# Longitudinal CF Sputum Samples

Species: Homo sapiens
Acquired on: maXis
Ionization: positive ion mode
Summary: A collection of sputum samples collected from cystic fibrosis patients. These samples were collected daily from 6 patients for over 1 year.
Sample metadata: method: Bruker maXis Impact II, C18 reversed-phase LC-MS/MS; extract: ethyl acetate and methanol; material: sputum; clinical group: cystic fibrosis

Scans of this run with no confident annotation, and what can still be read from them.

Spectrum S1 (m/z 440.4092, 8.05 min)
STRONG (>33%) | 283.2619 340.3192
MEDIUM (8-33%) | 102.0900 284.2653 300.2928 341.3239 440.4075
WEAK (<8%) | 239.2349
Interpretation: Ion formula probably C27H54NO3+. This scan alone may not settle the call. (p = 0.70).
Peak formulas, by exact mass: 440.4075 C27H54NO3+ precursor; 340.3192 C21H42NO2+; 283.2619 C18H35O2+; 239.2349 C16H31O+; 102.0900 C5H12NO+

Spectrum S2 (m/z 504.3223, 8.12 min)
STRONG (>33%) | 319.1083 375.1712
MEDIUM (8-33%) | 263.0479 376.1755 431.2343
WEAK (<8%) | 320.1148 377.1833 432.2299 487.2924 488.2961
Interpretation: Tentatively CC(C)(C)c1cc2c(c(C(C)(C)C)c1)OP(=O)(O)Oc1c(cc(C(C)(C)C)cc1C(C)(C)C)C2 (C29H43O4P, [M+NH4]+). (p = 0.59).
Peak formulas, by exact mass: 487.2924 C29H44O4P+; 375.1712 C21H28O4P+; 319.1083 C17H20O4P+
Ranked candidates for C29H43O4P [M+NH4]+: CC(C)(C)c1cc2c(c(C(C)(C)C)c1)OP(=O)(O)Oc1c(cc(C(C)(C)C)cc1C(C)(C)C)C2 59%; none of these 41%

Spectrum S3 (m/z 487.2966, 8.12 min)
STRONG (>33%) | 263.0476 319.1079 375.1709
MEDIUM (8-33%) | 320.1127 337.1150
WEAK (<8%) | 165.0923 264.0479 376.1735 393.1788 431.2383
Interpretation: Tentatively CC(C)(C)c1cc2c(c(C(C)(C)C)c1)OP(=O)(O)Oc1c(cc(C(C)(C)C)cc1C(C)(C)C)C2 (C29H43O4P, [M+H]+). This scan alone may not settle the call. (p = 0.53).
Peak formulas, by exact mass: 375.1709 C21H28O4P+; 319.1079 C17H20O4P+
Ranked candidates for C29H43O4P [M+H]+: CC(C)(C)c1cc2c(c(C(C)(C)C)c1)OP(=O)(O)Oc1c(cc(C(C)(C)C)cc1C(C)(C)C)C2 53%; none of these 47%

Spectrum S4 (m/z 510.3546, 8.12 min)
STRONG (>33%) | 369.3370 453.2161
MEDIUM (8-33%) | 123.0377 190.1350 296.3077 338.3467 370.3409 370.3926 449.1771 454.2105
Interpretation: Ion formula probably C25H53NO7P+.

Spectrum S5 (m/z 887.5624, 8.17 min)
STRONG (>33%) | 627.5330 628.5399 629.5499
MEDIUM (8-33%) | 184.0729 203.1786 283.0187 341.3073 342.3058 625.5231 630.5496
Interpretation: A weak lead: PI 38:4, C47H83O13P, [M+H]+. (p = 0.52).
Peak formulas, by exact mass: 628.5399 C41H72O4+•; 627.5330 C41H71O4+; 283.0187 C8H12O9P+; 203.1786 C15H23+

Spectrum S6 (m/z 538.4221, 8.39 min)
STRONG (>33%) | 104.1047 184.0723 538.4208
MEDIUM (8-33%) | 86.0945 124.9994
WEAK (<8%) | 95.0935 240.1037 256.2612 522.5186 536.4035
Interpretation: Composition C28H61NO6P+; not identified further. This scan alone may not settle the call.

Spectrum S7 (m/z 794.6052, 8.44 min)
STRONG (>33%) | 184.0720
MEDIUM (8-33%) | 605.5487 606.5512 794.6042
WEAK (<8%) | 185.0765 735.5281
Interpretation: A weak lead: PC O-38:5, C46H84NO7P, [M+H]+. This scan alone may not settle the call. (p = 0.67).
Peak formulas, by exact mass: 794.6042 C46H85NO7P+ precursor; 606.5512 C35H77NO4P+

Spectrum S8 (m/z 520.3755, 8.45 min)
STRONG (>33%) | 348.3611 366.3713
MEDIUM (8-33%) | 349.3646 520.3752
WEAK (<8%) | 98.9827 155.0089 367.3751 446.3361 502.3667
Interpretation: Probably LPE O-22:2, C27H54NO6P, as [M+H]+. (p = 0.89).
Peak formulas, by exact mass: 520.3752 C27H55NO6P+ precursor; 446.3361 C24H49NO4P+; 366.3713 C24H48NO+; 348.3611 C24H46N+; 155.0089 C3H8O5P+; 98.9827 H4O4P+

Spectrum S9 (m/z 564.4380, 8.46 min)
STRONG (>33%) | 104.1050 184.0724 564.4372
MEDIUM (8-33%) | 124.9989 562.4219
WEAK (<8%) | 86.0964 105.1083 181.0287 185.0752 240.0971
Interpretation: A weak lead: LPC O-22:1, C30H62NO6P, [M+H]+. (p = 0.94).
Peak formulas, by exact mass: 564.4372 C30H63NO6P+ precursor; 240.0971 C8H19NO5P+; 124.9989 C2H6O4P+; 86.0964 C5H12N+

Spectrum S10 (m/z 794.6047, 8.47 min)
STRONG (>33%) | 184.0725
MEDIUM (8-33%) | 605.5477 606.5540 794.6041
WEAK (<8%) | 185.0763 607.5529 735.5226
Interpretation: A weak lead: PC O-38:5, C46H84NO7P, [M+H]+. This scan alone may not settle the call. (p = 0.69).
Peak formulas, by exact mass: 794.6041 C46H85NO7P+ precursor; 605.5477 C39H73O4+

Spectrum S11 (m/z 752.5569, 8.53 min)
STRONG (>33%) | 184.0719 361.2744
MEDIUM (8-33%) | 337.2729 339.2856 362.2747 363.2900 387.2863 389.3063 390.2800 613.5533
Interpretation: Ion formula probably C41H80NNaO7P+. This ion alone may not settle the call. (p = 0.88).
Peak formulas, by exact mass: 389.3063 C28H39N+•; 387.2863 C25H39O3+; 363.2900 C26H37N+•; 361.2744 C26H35N+•; 337.2729 C21H37O3+

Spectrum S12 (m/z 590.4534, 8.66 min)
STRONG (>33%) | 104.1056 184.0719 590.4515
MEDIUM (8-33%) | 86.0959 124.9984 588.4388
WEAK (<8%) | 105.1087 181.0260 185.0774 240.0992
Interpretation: A weak lead: LPC O-24:2, C32H64NO6P, [M+H]+. (p = 0.53).
Peak formulas, by exact mass: 590.4515 C32H65NO6P+ precursor; 124.9984 C2H6O4P+; 104.1056 C5H14NO+; 86.0959 C5H12N+

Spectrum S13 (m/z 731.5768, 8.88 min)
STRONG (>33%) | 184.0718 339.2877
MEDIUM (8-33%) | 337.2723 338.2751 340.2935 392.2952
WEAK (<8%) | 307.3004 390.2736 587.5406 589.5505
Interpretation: Composition C41H81NO7P+; not identified further. What was isolated is the M+1 isotope of that ion. (p = 0.96)

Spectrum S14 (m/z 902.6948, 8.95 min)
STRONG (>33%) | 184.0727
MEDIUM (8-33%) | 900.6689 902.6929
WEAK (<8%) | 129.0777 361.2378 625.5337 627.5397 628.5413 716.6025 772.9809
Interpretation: A weak lead: PC O-46:7, C54H96NO7P, [M+H]+. This scan alone may not settle the call. (p = 0.69).
Peak formulas, by exact mass: 902.6929 C54H97NO7P+ precursor; 628.5413 C37H75NO4P+

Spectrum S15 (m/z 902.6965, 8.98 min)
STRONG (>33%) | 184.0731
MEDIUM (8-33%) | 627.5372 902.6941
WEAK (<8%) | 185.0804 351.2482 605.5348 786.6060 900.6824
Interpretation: Ion formula probably C54H97NO7P+.

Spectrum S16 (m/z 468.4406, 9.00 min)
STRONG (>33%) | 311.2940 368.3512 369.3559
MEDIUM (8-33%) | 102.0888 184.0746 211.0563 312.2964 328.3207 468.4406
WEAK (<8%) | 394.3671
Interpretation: [M+H]+ of C29H57NO3; a weak lead is CCCCCCCCCCCCCCCCCC(=O)OCCN1C(C)(C)CC(O)CC1(C)C or something close to it. This scan alone may not settle the call. (p = 0.70).
Peak formulas, by exact mass: 468.4406 C29H58NO3+ precursor; 394.3671 C25H48NO2+; 368.3512 C23H46NO2+
Ranked candidates for C29H57NO3 [M+H]+: CCCCCCCCCCCCCCCCCC(=O)OCCN1C(C)(C)CC(O)CC1(C)C 70%; none of these 30%

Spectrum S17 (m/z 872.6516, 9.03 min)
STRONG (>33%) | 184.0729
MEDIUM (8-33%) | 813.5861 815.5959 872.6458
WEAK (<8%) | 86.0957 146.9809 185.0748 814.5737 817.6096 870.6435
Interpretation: Ion formula probably C52H91NO7P+. This scan alone may not settle the call. (p = 0.73).
Peak formulas, by exact mass: 872.6458 C52H91NO7P+ precursor; 86.0957 C5H12N+

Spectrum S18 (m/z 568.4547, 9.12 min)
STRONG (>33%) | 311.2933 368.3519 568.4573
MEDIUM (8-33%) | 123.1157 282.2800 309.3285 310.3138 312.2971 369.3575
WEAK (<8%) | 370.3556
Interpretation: Ion formula probably C33H62NO6+. This scan alone may not settle the call.

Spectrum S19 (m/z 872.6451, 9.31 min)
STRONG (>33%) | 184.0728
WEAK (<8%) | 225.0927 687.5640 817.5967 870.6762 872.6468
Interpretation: A weak lead: PC O-44:9, C52H88NO7P, [M+H]+. What was isolated is the M+2 isotope of that ion. (p = 0.51)

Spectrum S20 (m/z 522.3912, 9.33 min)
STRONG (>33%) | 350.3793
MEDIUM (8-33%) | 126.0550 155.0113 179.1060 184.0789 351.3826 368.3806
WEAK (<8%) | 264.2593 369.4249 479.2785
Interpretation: Composition C27H57NO6P+; not identified further.

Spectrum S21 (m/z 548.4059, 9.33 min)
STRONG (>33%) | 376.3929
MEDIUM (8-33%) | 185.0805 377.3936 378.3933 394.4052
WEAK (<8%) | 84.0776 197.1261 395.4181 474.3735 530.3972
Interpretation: Ion formula probably C29H59NO6P+. This scan alone may not settle the call. (p = 0.81).
Peak formulas, by exact mass: 376.3929 C26H50N+

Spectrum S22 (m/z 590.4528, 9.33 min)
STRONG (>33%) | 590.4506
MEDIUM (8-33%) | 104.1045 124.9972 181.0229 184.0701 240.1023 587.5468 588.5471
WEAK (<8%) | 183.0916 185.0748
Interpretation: Ion formula probably C32H65NO6P+. This scan alone may not settle the call. Some main peaks are unassigned, so the spectrum may be mixed.

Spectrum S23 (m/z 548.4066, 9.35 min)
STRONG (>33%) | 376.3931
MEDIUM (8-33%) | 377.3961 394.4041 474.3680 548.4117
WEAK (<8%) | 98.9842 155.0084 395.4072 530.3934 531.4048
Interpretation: Ion formula probably C29H59NO6P+. This scan alone may not settle the call.

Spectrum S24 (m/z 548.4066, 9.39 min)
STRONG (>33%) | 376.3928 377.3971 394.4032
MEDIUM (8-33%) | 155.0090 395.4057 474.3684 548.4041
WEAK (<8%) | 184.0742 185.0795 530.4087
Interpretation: Probably LPE O-24:2, C29H58NO6P, as [M+H]+. (p = 0.80).
Peak formulas, by exact mass: 548.4041 C29H59NO6P+ precursor; 474.3684 C26H53NO4P+; 394.4032 C26H52NO+; 376.3928 C26H50N+; 155.0090 C3H8O5P+

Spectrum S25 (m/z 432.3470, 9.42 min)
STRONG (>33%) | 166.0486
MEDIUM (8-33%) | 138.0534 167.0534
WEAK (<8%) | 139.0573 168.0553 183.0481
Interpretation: Likely formula C27H45NO3 ([M+H]+, ion C27H46NO3+). (p = 0.87).
Peak formulas, by exact mass: 166.0486 C8H8NO3+; 138.0534 C7H8NO2+

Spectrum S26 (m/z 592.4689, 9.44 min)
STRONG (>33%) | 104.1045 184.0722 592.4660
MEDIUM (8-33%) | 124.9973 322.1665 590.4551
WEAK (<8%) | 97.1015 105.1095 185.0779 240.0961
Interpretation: Composition C32H67NO6P+; not identified further. This scan alone may not settle the call.

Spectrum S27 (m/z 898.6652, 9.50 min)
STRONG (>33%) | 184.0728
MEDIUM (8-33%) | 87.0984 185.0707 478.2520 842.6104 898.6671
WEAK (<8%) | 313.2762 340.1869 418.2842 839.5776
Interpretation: Ion formula probably C54H93NO7P+. This scan alone may not settle the call. (p = 0.72)

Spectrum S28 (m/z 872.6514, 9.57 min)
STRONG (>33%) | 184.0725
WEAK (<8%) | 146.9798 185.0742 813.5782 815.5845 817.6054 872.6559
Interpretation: Ion formula probably C52H91NO7P+. This scan alone may not settle the call. (p = 0.73).
Peak formulas, by exact mass: 872.6559 C52H91NO7P+ precursor; 817.6054 C49H86O7P+

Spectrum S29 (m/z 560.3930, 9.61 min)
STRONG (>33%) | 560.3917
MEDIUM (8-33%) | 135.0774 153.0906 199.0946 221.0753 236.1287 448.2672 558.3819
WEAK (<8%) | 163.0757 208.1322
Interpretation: Small ions: 153.0906 C9H13O2+.

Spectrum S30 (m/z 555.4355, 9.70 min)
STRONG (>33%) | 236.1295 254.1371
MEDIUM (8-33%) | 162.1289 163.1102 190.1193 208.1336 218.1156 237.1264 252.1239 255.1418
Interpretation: Ion formula probably C31H59N2O6+. This ion alone may not settle the call. (p = 0.64).
Peak formulas, by exact mass: 254.1371 C13H20NO4+; 237.1264 C17H17O+; 236.1295 C16H16N2+•; 218.1156 C13H16NO2+; 163.1102 C11H15O+
